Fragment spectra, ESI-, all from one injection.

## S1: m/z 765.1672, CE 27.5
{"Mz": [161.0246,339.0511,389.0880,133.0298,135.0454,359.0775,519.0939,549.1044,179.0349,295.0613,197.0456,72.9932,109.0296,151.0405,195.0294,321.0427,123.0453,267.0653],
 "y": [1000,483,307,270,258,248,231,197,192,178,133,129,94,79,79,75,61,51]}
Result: Composition C37H33O18-; not identified further.
Fragment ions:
- 549.1044: C28H21O12-
- 519.0939: C27H19O11-
- 389.0880: C19H17O9-
- 359.0775: C18H15O8-
- 339.0511: C18H11O7-
- 295.0613: C17H11O5-
- 197.0456: C9H9O5-
- 195.0294: C9H7O5-
- 179.0349: C9H7O4-
- 161.0246: C9H5O3-
- 151.0405: C8H7O3-
- 135.0454: C8H7O2-
- 133.0298: C8H5O2-
- 123.0453: C7H7O2-
- 109.0296: C6H5O2-
- 72.9932: C2HO3-
Possible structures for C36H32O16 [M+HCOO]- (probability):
- 0.30 Sagerinic acid, O=C(O)C(Cc1ccc(O)c(O)c1)OC(=O)C1C(C(=O)OC(Cc2ccc(O)c(O)c2)C(=O)O)C(c2ccc(O)c(O)c2)C1c1ccc(O)c(O)c1
- 0.70 something else

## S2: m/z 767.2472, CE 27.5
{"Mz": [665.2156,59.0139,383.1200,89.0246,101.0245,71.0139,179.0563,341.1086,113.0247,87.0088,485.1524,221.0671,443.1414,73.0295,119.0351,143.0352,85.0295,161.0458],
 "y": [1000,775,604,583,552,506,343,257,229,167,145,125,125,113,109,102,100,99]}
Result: Possibly a dimer of the ion at 383.1200. Losses from the precursor: C12H20O10 to 443.1414. Low-mass fragments fit 161.0458 C6H9O5-, 143.0352 C6H7O4-, 119.0351 C4H7O4-, 113.0247 C5H5O3-, 101.0245 C4H5O3-, 89.0246 C3H5O3-, 87.0088 C3H3O3-, 85.0295 C4H5O2-, 73.0295 C3H5O2-, 71.0139 C3H3O2-, 59.0139 C2H3O2-.

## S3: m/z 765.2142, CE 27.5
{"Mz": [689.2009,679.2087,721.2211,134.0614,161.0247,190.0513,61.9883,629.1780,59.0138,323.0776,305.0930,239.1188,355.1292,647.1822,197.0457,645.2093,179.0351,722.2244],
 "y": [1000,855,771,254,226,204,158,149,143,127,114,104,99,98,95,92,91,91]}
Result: Low-mass fragments fit 59.0138 C2H3O2-.
